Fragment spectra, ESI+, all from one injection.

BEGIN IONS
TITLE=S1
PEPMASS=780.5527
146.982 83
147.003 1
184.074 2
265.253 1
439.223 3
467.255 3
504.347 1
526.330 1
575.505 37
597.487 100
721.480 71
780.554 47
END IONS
C42H80NNaO8P+; most likely C42H80NO8P as [M+Na]+. No structure assigned. Class: Glycerophospholipids. Observed at 1131 s.
Annotated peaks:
  780.554 C42H80NNaO8P+ precursor
  721.480 C39H71NaO8P+ loss of C3H9N
  575.505 C37H67O4+
  146.982 C2H5NaO4P+

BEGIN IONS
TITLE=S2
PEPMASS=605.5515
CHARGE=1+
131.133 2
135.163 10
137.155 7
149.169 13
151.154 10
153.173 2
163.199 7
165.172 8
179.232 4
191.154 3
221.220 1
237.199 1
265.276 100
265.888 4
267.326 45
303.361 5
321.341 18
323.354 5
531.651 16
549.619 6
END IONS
Best ion formula, uncertain: C39H73O4+. This scan alone may not settle the call. Much of the strong signal is not assigned to this ion. Observed at 1132 s.

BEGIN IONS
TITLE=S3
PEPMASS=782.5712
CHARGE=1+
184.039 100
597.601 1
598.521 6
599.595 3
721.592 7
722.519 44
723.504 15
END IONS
A weak lead: PC 36:4, C44H80NO8P, [M+H]+. Observed at 1137 s.
Annotated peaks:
  598.521 C39H68NO3+ loss of C5H13O5P
  184.039 C11H6NO2+

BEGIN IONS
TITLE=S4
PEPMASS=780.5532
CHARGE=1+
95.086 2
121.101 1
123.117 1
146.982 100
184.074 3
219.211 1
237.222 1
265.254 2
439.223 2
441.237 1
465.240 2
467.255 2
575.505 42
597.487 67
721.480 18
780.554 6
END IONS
C42H80NNaO8P+; most likely C42H80NO8P as [M+Na]+. No structure assigned. Class: Glycerophospholipids. Observed at 1145 s.
Annotated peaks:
  780.554 C42H80NNaO8P+ precursor
  721.480 C39H71NaO8P+ loss of C3H9N
  575.505 C37H67O4+
  146.982 C2H5NaO4P+

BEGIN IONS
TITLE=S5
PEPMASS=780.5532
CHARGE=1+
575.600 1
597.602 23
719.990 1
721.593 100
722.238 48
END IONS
Best ion formula, uncertain: C42H80NNaO8P+. This scan alone may not settle the call. Much of the strong signal is not assigned to this ion. Observed at 1145 s.

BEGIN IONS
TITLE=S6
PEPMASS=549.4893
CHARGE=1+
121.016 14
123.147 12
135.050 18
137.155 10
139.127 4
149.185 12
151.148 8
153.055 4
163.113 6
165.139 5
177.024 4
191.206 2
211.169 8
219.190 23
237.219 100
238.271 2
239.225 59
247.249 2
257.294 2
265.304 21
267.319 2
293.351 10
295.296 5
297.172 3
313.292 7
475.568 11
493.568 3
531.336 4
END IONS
The ion is C35H65O4+. This scan alone may not settle the call. Much of the strong signal is not assigned to this ion. Observed at 1147 s.

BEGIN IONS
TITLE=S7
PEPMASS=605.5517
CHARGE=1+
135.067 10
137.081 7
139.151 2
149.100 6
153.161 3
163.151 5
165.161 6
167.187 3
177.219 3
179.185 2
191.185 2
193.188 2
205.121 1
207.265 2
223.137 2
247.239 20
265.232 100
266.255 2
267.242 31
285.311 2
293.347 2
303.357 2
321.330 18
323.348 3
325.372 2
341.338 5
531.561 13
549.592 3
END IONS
Best ion formula, uncertain: C39H73O4+. Much of the strong signal is not assigned to this ion. Observed at 1150 s.

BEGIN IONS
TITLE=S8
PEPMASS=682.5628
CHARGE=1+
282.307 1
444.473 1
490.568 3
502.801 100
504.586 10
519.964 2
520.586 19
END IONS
The ion is C40H76NO7+. This scan alone may not settle the call. Much of the strong signal is not assigned to this ion. Observed at 1150 s.

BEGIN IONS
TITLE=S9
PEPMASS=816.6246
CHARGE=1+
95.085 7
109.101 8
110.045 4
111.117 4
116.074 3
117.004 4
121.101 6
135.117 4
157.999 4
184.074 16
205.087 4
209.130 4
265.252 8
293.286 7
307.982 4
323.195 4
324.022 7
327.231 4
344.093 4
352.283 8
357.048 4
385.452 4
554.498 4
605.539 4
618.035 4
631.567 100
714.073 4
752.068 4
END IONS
Small ions: 121.101 C9H13+, 95.085 C7H11+. Observed at 1153 s.

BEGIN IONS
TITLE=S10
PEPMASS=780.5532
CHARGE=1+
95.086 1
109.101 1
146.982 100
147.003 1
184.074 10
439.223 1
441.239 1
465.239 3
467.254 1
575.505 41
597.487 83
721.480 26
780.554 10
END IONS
C42H80NNaO8P+; most likely C42H80NO8P as [M+Na]+. No structure assigned. Class: Glycerophospholipids. Observed at 1153 s.
Annotated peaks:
  780.554 C42H80NNaO8P+ precursor
  721.480 C39H71NaO8P+ loss of C3H9N
  146.982 C2H5NaO4P+

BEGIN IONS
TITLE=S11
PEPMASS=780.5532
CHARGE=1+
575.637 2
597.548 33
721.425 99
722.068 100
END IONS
The ion is C42H80NNaO8P+. This scan alone may not settle the call. Much of the strong signal is not assigned to this ion. Observed at 1154 s.

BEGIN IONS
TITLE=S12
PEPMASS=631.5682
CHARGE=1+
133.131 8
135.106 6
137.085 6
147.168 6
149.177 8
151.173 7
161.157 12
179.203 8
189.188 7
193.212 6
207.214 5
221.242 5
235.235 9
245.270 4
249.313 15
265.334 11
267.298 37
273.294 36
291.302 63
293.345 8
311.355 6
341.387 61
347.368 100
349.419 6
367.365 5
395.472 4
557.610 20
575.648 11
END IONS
Best ion formula, uncertain: C41H75O4+. Much of the strong signal is not assigned to this ion. Observed at 1164 s.

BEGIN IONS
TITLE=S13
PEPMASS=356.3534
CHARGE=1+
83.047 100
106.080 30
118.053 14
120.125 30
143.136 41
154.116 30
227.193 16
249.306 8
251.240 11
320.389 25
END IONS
Best ion formula, uncertain: C22H46NO2+. Much of the strong signal is not assigned to this ion. Observed at 1165 s.

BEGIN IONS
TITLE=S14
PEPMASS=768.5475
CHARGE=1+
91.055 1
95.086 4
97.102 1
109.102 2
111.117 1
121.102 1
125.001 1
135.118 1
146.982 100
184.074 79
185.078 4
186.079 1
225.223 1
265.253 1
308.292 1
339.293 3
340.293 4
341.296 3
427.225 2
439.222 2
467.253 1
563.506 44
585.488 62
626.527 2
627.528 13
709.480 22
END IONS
The ion is C43H77NO8P+. Class: Glycerophospholipids. The selected precursor is its M+2 isotope peak. Observed at 1168 s.

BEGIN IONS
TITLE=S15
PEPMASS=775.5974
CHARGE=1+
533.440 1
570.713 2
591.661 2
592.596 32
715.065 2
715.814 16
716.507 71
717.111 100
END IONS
Best ion formula, uncertain: C42H84N2O8P+. Much of the strong signal is not assigned to this ion. Observed at 1174 s.

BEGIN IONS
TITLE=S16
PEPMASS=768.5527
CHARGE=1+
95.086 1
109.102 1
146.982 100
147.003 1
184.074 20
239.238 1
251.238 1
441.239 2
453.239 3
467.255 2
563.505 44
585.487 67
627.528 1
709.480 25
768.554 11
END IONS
C41H80NNaO8P+; most likely C41H80NO8P as [M+Na]+. No structure assigned. Class: Glycerophospholipids. Observed at 1178 s.
Annotated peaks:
  768.554 C41H80NNaO8P+ precursor
  709.480 C38H71NaO8P+ loss of C3H9N
  563.505 C36H67O4+
  146.982 C2H5NaO4P+

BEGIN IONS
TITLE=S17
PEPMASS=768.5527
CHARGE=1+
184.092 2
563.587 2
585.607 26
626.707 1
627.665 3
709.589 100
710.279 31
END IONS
Best ion formula, uncertain: C41H80NNaO8P+. This scan alone may not settle the call. Observed at 1178 s.

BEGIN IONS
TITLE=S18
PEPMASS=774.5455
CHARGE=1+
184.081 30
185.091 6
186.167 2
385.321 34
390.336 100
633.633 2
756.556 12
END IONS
Best ion formula, uncertain: C45H77NO7P+. This scan alone may not settle the call. Observed at 1193 s.

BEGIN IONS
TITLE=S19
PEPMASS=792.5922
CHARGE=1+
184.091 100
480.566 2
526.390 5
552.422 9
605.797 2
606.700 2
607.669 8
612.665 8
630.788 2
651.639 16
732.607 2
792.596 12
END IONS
Best ion formula, uncertain: C46H83NO7P+. This scan alone may not settle the call. Much of the strong signal is not assigned to this ion. Observed at 1194 s.

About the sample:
Source: Homo sapiens
Instrument: LTQ Orbitrap Velos
Time: 48 h
Strain: HEK293T
Material: cells
Treatment: viral protein S plasmid
Study: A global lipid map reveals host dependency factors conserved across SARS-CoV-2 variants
